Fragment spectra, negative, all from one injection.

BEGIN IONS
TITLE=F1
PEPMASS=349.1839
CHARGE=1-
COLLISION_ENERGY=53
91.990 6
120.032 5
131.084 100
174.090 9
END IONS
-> Ion formula probably C12H25N6O6-. RT = 12.6 min

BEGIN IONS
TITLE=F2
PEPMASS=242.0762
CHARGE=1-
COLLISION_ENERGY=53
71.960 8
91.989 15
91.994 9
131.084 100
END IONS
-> Ion formula probably C7H13N3NaO5-. Another ion of the same compound would help confirm this. RT = 12.5 min

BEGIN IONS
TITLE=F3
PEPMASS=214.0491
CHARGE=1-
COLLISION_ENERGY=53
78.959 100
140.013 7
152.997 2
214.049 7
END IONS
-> [M-H]- of C5H14NO6P, probably glycerol-3-phosphoethanolamine, NCCOP(=O)(O)OCC(O)CO. RT = 12.6 min.
Fragment ions: 78.959: O3P- metaphosphate; 214.049: C5H13NO6P- precursor
Ranked candidates for C5H14NO6P [M-H]-: glycerol-3-phosphoethanolamine, NCCOP(=O)(O)OCC(O)CO (0.77); NCCOP(=O)(O)OC(CO)CO (in silico) (0.03); other (0.20)

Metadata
Organism or sample type: Mus musculus
Instrument: Thermo Q Exactive Orbitrap
Study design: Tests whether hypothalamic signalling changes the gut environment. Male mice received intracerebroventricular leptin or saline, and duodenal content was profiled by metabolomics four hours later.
This injection: time: 4 h after injection; treatment: intracerebroventricular leptin; dose: 3 µg per mouse; material: duodenum intestinal content; treatment group: Leptin
Dataset: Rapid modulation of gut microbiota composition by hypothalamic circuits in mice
